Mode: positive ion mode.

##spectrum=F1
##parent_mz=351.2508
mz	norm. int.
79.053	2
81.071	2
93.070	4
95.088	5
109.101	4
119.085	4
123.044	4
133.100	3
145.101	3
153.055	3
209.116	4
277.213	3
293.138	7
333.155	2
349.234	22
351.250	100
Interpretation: Tentative composition C19H36NaO4+. This ion alone may not settle the call. Elutes at 6.9 min.

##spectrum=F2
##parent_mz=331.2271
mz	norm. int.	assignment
81.071	30	C6H9+
93.070	30	C7H9+
95.086	68	C7H11+
97.101	21	C7H13+
105.070	28	C8H9+
107.086	37	C8H11+
109.101	39	C8H13+
119.085	20
121.101	26	C9H13+
123.083	20
123.116	18
125.096	19	C8H13O+
135.117	24	C10H15+ loss of C11H16O3
145.100	20
147.118	36
149.096	51	C10H13O+ loss of C11H18O2
159.080	24	C11H11O+ loss of C10H20O2
159.117	21	C12H15+ loss of C9H16O3
161.133	60	C12H17+ loss of C9H14O3
163.112	64	C11H15O+ loss of C10H16O2
189.128	50	C13H17O+ loss of C8H14O2
197.131	38
215.144	56	C15H19O+ loss of C6H12O2
243.212	18	C18H27+ loss of C3H4O3
253.195	72
271.205	100
272.204	19
331.226	66	C21H31O3+ (precursor)
Interpretation: C21H31O3+; most likely C21H30O3 as [M+H]+. No structure assigned. Likely class: Prenol lipids. Elutes at 6.9 min.
Candidates for C21H30O3 [M+H]+, with the chance of each: COC(=O)C1(C)CCCC2(C)C3CC4C(=O)CC3(C=C4C)CCC12 6% | C=CC1(C)CCC2=C(CCC3C(C)(C(=O)OC)CCCC23C)C1=O 4% | not listed 90%

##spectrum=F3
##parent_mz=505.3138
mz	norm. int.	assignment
81.070	6	C6H9+
95.087	9
109.102	5	C8H13+
125.096	5	C8H13O+
131.088	4
135.118	8	C10H15+
149.103	4
175.148	4	C13H19+
209.076	14
209.115	4	C10H18NaO3+
211.094	78	C9H16NaO4+
212.099	6
237.111	4
239.235	5
277.217	5	C18H29O2+
313.275	6	C19H37O3+ loss of C8H9NaO4
317.209	44	C18H30NaO3+ loss of C9H16O4
318.212	6
319.225	16	C18H32NaO3+ loss of C9H14O4
405.226	4	C21H34NaO6+ loss of C6H12O
421.304	5
449.307	4
485.329	4
487.300	5
502.378	4
503.300	22
503.336	27
505.313	100	C27H46NaO7+ (precursor)
Interpretation: Tentative composition C27H46NaO7+. A better scan would help confirm this. Elutes at 6.9 min.

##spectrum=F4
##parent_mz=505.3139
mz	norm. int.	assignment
97.102	1
105.069	1
109.099	2
121.101	2
147.116	2
165.128	2
195.096	2
207.099	1
209.081	3
211.095	83	C9H16NaO4+
212.098	7
213.100	2
227.090	1
299.204	2
317.209	53	C18H30NaO3+ loss of C9H16O4
318.212	9
319.222	6
320.230	1
321.236	1
333.206	5
335.224	2
351.189	1
353.203	2
405.226	2
487.306	1
502.320	2
503.334	13
505.313	100	C27H46NaO7+ (precursor)
Interpretation: Tentative composition C27H46NaO7+. Elutes at 7.0 min.

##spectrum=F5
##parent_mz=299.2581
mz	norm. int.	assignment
69.071	11
71.087	13
79.055	15	C6H7+
81.070	55	C6H9+
83.086	22	C6H11+
85.103	13
91.054	24	C7H7+
93.071	17	C7H9+
95.086	100	C7H11+
97.066	11	C6H9O+
97.101	22	C7H13+
105.071	24	C8H9+ loss of C10H26O3
107.086	30	C8H11+ loss of C10H24O3
109.101	41	C8H13+ loss of C10H22O3
119.084	27
121.102	25	C9H13+ loss of C9H22O3
123.117	23	C9H15+ loss of C9H20O3
133.102	41	C10H13+ loss of C8H22O3
135.119	15
137.132	21	C10H17+ loss of C8H18O3
147.117	34	C11H15+ loss of C7H20O3
149.133	12	C11H17+ loss of C7H18O3
151.110	12
161.132	32	C12H17+ loss of C6H18O3
165.125	10
175.149	14
189.164	12
245.228	19
Interpretation: Tentatively the lipid FA 18:1;O (C18H34O3, [M+H]+). Elutes at 7.3 min.

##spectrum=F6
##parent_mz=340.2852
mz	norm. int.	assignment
69.072	5
81.071	8	C6H9+
83.086	14	C6H11+
95.085	14	C7H11+
97.101	5	C7H13+
105.071	5
109.101	17	C8H13+
119.086	5	C9H11+
123.080	6	C8H11O+
123.117	5	C9H15+
133.102	10	C10H13+
135.114	4
137.095	8
142.160	34	C9H20N+ loss of C11H18O3
143.164	4
147.117	6	C11H15+ loss of C9H23NO3
149.133	7	C11H17+ loss of C9H21NO3
154.123	25	C9H16NO+ loss of C11H22O2
161.133	5	C12H17+ loss of C8H21NO3
172.133	19
175.147	4
245.227	4	C18H29+ loss of C2H9NO3
263.237	10	C18H31O+ loss of C2H7NO2
280.264	75	C18H34NO+ loss of C2H4O2
281.269	11
298.274	100	C18H36NO2+ loss of C2H2O
299.278	16
340.284	46	C20H38NO3+ (precursor)
Interpretation: C20H38NO3+; most likely C20H37NO3 as [M+H]+. No structure assigned. Likely class: Fatty Acyls. Elutes at 7.4 min.

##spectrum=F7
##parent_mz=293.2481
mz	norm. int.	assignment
67.054	27	C5H7+
79.054	15	C6H7+
81.070	90	C6H9+
91.055	11	C7H7+
93.070	22	C7H9+
95.048	11	C6H7O+ loss of C13H26O
95.086	100	C7H11+ loss of C12H22O2
105.070	11	C8H9+ loss of C11H24O2
107.086	17	C8H11+ loss of C11H22O2
109.101	50	C8H13+ loss of C11H20O2
110.105	10
119.085	14	C9H11+ loss of C10H22O2
121.101	31	C9H13+ loss of C10H20O2
123.078	8
123.115	11
131.086	26	C10H11+ loss of C9H22O2
133.100	11
135.117	22	C10H15+ loss of C9H18O2
145.101	27	C11H13+ loss of C8H20O2
149.094	8
149.134	9
151.111	30
159.114	9
161.132	8	C12H17+ loss of C7H16O2
163.112	13	C11H15O+ loss of C8H18O
173.133	12
235.096	8
237.112	11
Interpretation: Tentatively the lipid FA 18:3 methyl ester (C19H32O2, [M+H]+). Elutes at 7.4 min.

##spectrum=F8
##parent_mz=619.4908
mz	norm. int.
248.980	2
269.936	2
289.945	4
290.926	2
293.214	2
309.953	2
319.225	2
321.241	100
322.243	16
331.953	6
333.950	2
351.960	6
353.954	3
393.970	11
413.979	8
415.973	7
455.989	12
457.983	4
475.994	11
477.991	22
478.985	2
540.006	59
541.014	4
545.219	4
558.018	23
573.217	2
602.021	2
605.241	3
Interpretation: Composition C36H68NaO6+; not identified further. Much of the strong signal is not assigned to this ion. Elutes at 7.4 min.

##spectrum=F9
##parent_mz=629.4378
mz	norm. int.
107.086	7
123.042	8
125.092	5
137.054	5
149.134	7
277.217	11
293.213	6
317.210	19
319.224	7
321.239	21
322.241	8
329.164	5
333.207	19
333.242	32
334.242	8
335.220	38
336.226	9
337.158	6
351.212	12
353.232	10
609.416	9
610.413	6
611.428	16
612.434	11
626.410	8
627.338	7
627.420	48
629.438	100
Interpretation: Precursor loses H2O to 611.428. Small ions: 107.086 C8H11+. Elutes at 7.4 min.

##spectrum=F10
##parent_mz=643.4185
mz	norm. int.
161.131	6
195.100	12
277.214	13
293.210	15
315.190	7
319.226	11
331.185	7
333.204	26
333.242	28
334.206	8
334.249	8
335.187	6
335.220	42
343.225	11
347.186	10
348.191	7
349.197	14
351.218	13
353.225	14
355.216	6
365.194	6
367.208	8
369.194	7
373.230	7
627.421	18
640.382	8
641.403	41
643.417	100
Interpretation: Tentative composition C36H60NaO8+. Elutes at 7.4 min.

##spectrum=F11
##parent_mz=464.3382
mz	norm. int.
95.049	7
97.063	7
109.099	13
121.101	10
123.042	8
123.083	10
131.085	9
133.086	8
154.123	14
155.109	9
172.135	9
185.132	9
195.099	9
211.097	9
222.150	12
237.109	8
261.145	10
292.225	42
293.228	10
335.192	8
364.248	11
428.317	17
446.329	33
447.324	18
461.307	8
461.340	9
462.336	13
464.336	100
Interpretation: Tentative composition C27H46NO5+. A better scan would help confirm this. Elutes at 7.5 min.

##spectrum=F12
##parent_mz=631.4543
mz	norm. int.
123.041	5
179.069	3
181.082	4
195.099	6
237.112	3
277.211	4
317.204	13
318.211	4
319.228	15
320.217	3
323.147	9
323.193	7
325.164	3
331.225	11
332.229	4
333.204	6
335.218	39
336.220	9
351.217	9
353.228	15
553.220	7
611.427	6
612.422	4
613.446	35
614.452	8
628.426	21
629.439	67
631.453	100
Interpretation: Tentative composition C36H64NaO7+. This spectrum alone may not be enough to confirm it. Elutes at 7.6 min.

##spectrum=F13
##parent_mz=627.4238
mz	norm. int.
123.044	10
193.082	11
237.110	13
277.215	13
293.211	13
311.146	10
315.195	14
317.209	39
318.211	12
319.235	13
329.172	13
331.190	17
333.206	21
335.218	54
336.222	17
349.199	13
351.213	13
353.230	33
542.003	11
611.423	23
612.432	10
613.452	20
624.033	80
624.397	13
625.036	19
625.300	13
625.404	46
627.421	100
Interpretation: No annotation. Elutes at 7.7 min.

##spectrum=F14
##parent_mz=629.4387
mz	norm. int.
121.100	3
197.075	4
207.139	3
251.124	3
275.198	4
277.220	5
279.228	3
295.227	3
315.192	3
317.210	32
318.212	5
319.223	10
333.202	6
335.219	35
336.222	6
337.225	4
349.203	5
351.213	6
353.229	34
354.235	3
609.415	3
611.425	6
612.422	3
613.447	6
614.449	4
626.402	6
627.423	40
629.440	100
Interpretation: Tentative composition C36H62NaO7+. This spectrum alone may not be enough to confirm it. Elutes at 7.8 min.

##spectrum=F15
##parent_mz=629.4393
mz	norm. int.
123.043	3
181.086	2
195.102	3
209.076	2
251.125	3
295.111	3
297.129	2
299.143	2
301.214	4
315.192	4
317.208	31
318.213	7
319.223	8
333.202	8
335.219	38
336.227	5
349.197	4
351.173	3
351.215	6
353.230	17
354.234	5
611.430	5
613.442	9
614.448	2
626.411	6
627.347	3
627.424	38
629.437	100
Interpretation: Tentative composition C36H62NaO7+. This spectrum alone may not be enough to confirm it. Elutes at 7.9 min.

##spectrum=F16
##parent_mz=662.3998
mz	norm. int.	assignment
123.041	3
137.057	1
197.077	3	C5H13N2O6+
211.094	3	C9H16NaO4+
235.129	2	C9H19N2O5+
237.109	2	C8H17N2O6+
311.148	2
317.208	4	C15H29N2O5+
325.162	1
325.213	3	C17H29N2O4+
333.203	3	C15H29N2O6+
335.216	5
336.179	4	C16H27NNaO5+
349.230	2
351.253	3	C19H33N3O3+•
352.255	1
365.234	2	C21H33O5+
367.212	2	C20H31O6+
367.246	4	C19H36NaO5+
381.185	1	C13H30N2NaO9+
383.202	2
449.266	2	C24H37N2O6+
549.319	4
629.432	2
645.431	1
659.446	15
660.452	6
662.399	100	C33H57N3NaO9+ (precursor)
Interpretation: Tentative composition C33H57N3NaO9+. Likely class: Peptidomimetics. A better scan would help confirm this. Elutes at 8.0 min.

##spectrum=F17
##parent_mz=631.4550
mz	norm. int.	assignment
123.043	6
133.100	4
137.059	4
195.101	7	C11H15O3+
311.142	4
317.209	22	C18H30NaO3+
318.214	6
319.225	27	C18H32NaO3+
320.227	6
321.237	4
325.158	4
333.206	10	C20H29O4+
335.219	50	C18H32NaO4+
336.224	9
337.225	4
349.195	7
351.214	5
352.223	4
353.230	19	C18H34NaO5+
354.234	4
611.450	4
613.443	9
615.456	6
628.425	13
629.309	4
629.350	5
629.439	92
631.456	100	C36H64NaO7+ (precursor)
Interpretation: Tentative composition C36H64NaO7+. This spectrum alone may not be enough to confirm it. Elutes at 8.1 min.

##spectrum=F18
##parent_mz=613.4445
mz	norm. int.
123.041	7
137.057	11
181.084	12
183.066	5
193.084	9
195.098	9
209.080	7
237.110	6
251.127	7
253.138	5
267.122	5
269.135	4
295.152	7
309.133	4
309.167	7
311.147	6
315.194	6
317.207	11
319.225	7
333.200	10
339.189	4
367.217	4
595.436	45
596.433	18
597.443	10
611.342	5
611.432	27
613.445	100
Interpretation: Precursor loses H2O to 595.436. Elutes at 8.3 min.

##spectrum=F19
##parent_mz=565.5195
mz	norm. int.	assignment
81.071	13
83.087	15	C6H11+
93.071	13	C7H9+
95.087	18
97.101	17	C7H13+
107.086	16	C8H11+
109.102	26	C8H13+
111.119	16
121.103	26
123.042	16
125.096	11	C8H13O+
135.117	33	C10H15+
139.111	15
149.133	35	C11H17+
151.151	11
153.126	22
163.148	19	C12H19+
165.164	11	C12H21+
167.143	16	C11H19O+
177.163	15	C13H21+
191.181	11	C14H23+
209.192	11
247.242	70	C18H31+
248.243	14
265.252	100
266.259	17
283.264	11	C18H35O2+
529.499	11	C36H65O2+ loss of 2 H2O
Interpretation: Tentative composition C36H69O4+. This spectrum alone may not be enough to confirm it. Elutes at 8.4 min.

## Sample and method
Study organism: Rhinoceros
Mass spectrometer: maXis
Preparation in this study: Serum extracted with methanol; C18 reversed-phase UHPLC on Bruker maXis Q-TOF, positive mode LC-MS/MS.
Dataset: SD Zoo - Rhino serum - 2020
